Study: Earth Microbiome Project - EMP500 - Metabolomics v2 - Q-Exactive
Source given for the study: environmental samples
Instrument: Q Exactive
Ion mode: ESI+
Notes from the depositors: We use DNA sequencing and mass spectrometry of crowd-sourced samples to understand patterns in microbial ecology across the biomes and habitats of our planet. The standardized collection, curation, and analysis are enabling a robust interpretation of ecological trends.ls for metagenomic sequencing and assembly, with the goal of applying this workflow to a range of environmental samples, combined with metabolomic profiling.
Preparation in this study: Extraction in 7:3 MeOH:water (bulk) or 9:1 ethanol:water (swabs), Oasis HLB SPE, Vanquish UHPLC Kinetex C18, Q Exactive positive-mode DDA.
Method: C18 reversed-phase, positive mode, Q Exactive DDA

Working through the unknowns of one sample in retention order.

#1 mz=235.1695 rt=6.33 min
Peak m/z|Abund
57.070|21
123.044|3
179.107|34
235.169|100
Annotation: [M+H]+ of C15H22O2, probably 3,5-Ditert-butyl-4-hydroxybenzaldehyde, CC(C)(C)c1cc(C=O)cc(C(C)(C)C)c1O. Estimated probability 0.88.
Annotated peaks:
  57.070 C4H9+ (*C(C)(C)C)
  123.044 C7H7O2+
  179.107 C11H15O2+ (*c1cc(C=O)cc(C(C)(C)C)c1O)
  235.169 C15H23O2+ precursor
Ranked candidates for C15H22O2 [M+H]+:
  0.88 3,5-Ditert-butyl-4-hydroxybenzaldehyde, CC(C)(C)c1cc(C=O)cc(C(C)(C)C)c1O
  0.06 3,5-Di-tert-butylsalicylaldehyde, CC(C)(C)c1cc(C=O)c(O)c(C(C)(C)C)c1
  0.06 something else

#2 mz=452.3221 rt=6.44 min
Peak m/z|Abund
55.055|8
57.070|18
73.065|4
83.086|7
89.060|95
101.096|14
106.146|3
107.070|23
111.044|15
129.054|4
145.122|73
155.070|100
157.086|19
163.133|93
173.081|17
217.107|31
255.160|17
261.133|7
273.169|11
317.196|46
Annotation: [M+NH4]+ of C22H42O8, probably Bis[2-(2-butoxyethoxy)ethyl] hexandioate, CCCCOCCOCCOC(=O)CCCCC(=O)OCCOCCOCCCC. Estimated probability 0.71.
Annotated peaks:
  55.055 C4H7+
  57.070 C4H9+ (*CCCC)
  73.065 C4H9O+ (*OCCCC)
  83.086 C6H11+
  89.060 C4H9O2+
  101.096 C6H13O+ (*CCOCCCC)
  107.070 C4H11O3+
  111.044 C6H7O2+
  129.054 C6H9O3+
  145.122 C8H17O2+ (*CCOCCOCCCC)
  155.070 C8H11O3+
  157.086 C8H13O3+
  163.133 C8H19O3+ (*OCCOCCOCCCC)
  173.081 C8H13O4+
  217.107 C10H17O5+
Ranked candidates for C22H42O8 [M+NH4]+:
  0.71 Bis[2-(2-butoxyethoxy)ethyl] hexandioate, CCCCOCCOCCOC(=O)CCCCC(=O)OCCOCCOCCCC
  0.03 bis[2-(2-butoxyethoxy)ethyl] 2-propylpropanedioate, CCCCOCCOCCOC(=O)C(CCC)C(=O)OCCOCCOCCCC
  0.26 something else

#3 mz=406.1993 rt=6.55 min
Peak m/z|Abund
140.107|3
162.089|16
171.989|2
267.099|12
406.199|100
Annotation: Tentative composition C23H29NNaO4+. Estimated probability 0.70.
Annotated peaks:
  140.107 C8H14NO+
  162.089 C8H13NNaO+
  267.099 C15H16NaO3+
  406.199 C23H29NNaO4+ precursor
